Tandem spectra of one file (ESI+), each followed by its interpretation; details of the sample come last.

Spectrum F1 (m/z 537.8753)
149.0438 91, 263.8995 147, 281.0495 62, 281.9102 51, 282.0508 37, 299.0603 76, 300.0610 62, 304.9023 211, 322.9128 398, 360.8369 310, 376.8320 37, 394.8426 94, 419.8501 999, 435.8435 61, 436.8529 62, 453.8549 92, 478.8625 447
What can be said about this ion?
Reads as inorganic or metal-containing ion. RT = 26.1 min

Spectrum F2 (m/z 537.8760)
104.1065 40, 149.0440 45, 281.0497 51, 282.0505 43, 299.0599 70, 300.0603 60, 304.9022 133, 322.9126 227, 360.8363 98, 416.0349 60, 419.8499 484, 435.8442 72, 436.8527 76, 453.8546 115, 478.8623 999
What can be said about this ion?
Reads as inorganic or metal-containing ion. RT = 25.0 min

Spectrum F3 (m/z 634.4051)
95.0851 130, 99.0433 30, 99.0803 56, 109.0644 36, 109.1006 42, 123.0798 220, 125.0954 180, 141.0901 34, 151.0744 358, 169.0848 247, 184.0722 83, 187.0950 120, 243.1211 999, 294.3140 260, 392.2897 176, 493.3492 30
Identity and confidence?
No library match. Formula candidates: C39H56NO6+ 0.51; C32H61NO9P+ 0.24. Low-mass fragments fit 125.0954 C8H13O+, 123.0798 C8H11O+, 95.0851 C7H11+. RT = 25.4 min

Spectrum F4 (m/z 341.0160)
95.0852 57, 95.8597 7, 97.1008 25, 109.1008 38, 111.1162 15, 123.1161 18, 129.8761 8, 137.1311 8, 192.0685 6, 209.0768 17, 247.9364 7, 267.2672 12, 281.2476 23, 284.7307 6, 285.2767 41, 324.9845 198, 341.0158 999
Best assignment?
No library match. Formula candidates: C10H15O9P2+ 0.33. Low-mass fragments fit 109.1008 C8H13+, 97.1008 C7H13+, 95.0852 C7H11+. RT = 25.4 min

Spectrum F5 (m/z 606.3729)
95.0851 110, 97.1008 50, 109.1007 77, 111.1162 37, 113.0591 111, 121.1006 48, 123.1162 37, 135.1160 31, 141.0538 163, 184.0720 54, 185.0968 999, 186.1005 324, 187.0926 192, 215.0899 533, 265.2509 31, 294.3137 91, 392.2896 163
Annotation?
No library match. No confident formula. Low-mass fragments fit 141.0538 C7H9O3+, 113.0591 C6H9O2+, 95.0851 C7H11+. RT = 24.2 min

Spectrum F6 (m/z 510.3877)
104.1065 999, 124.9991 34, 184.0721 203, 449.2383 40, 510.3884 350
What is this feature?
Probably LPC O-18:0, C26H56NO6P, as [M+H]+. RT = 25.1 min

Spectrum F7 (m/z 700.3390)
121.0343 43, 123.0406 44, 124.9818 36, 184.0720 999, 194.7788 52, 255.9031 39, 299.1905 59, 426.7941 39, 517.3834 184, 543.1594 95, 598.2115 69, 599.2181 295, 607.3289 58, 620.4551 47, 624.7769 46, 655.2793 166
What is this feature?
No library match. No confident formula. RT = 24.5 min

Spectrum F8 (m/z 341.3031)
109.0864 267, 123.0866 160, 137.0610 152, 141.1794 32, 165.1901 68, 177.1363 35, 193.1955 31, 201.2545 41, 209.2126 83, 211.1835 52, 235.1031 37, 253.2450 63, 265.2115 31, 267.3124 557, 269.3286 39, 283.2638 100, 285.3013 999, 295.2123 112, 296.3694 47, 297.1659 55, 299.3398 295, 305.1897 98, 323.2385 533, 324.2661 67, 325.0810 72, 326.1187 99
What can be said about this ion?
Ion formula C21H41O3+; adduct and structure open. A better scan would help confirm this. Much of the strong signal is not assigned to this ion. RT = 26.4 min

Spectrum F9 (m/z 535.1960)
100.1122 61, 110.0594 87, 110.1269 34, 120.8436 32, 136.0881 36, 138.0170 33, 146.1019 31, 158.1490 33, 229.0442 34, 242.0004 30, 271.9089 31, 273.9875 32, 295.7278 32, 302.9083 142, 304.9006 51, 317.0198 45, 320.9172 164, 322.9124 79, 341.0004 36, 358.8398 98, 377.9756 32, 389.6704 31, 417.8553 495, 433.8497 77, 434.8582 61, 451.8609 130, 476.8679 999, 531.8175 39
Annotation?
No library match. No confident formula. Low-mass fragments fit 110.0594 C6H8NO+, 100.1122 C6H14N+. RT = 23.9 min

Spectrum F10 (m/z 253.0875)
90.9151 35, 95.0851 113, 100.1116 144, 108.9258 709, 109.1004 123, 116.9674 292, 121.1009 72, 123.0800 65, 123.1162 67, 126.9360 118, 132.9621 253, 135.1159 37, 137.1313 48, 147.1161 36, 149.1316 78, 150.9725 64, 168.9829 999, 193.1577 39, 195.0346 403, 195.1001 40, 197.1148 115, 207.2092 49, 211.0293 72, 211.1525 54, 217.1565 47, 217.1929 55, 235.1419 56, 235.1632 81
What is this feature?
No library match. No confident formula. Low-mass fragments fit 149.1316 C11H17+, 109.1004 C8H13+, 95.0851 C7H11+. RT = 26.2 min

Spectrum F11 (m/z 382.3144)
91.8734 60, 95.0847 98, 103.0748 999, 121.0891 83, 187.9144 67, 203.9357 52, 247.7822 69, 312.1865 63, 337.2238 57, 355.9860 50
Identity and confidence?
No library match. No confident formula. Low-mass fragments fit 103.0748 C5H11O2+, 95.0847 C7H11+. RT = 26.0 min

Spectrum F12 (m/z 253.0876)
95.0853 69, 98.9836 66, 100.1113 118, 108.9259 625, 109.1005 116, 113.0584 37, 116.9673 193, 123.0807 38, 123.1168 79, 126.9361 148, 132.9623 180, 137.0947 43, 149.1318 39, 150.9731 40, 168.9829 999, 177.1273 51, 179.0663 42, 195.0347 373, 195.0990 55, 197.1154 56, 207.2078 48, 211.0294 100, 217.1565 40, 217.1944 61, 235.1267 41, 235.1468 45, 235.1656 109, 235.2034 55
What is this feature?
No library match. No confident formula. Low-mass fragments fit 123.1168 C9H15+, 109.1005 C8H13+, 95.0853 C7H11+. RT = 25.2 min

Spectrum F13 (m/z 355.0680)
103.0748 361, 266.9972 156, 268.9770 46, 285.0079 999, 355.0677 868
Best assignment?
Reads as siloxane background ion. RT = 24.3 min

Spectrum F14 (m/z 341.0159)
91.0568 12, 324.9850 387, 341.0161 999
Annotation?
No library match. Formula candidates: C14H14ClN2O2S2+ 0.22. RT = 23.9 min

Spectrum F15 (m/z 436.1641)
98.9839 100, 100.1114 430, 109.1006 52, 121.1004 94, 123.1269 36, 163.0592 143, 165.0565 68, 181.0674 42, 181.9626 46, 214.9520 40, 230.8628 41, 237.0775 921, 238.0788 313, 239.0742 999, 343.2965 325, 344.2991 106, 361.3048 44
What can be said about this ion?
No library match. No confident formula. Low-mass fragments fit 121.1004 C9H13+, 109.1006 C8H13+, 100.1114 C6H14N+. RT = 25.9 min

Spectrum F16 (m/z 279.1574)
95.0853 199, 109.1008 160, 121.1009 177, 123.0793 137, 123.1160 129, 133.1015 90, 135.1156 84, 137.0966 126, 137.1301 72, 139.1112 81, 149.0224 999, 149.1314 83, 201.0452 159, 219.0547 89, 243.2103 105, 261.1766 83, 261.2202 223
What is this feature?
Likely formula C16H22O4 ([M+H]+, ion C16H23O4+). Likely class: Benzene and substituted derivatives. RT = 26.4 min.
Chance of each structure for C16H22O4 [M+H]+: Dibutyl phthalate, CCCCOC(=O)c1ccccc1C(=O)OCCCC: 0.30 | Diisobutyl phthalate, CC(C)COC(=O)c1ccccc1C(=O)OCC(C)C: 0.10 | MEHP, CCCCC(CC)COC(=O)c1ccccc1C(=O)O: 0.04 | not listed: 0.56

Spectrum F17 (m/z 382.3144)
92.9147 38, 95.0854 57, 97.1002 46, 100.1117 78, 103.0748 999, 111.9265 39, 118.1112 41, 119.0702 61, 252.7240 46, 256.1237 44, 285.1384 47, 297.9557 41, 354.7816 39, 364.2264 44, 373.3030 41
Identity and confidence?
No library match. No confident formula. Low-mass fragments fit 119.0702 C5H11O3+, 103.0748 C5H11O2+, 100.1117 C6H14N+. RT = 24.5 min

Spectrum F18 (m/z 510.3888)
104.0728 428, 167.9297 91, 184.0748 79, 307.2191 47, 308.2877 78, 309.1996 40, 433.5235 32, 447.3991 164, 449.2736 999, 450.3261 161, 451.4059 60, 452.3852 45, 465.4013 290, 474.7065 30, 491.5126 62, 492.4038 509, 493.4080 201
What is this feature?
Best ion formula, uncertain: C26H57NO6P+. Much of the strong signal is not assigned to this ion. RT = 24.1 min

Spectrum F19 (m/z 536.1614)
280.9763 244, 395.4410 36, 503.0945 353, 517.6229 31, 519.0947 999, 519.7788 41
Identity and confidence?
Reads as siloxane background ion. A better scan would help confirm this. RT = 26.0 min

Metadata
Sample origin: Mus musculus
Instrument: LTQ Orbitrap Velos Pro
This injection: material: lung; method: lipidomics LC-MS/MS positive mode, LTQ Orbitrap Velos Pro; time: 7 days
Study: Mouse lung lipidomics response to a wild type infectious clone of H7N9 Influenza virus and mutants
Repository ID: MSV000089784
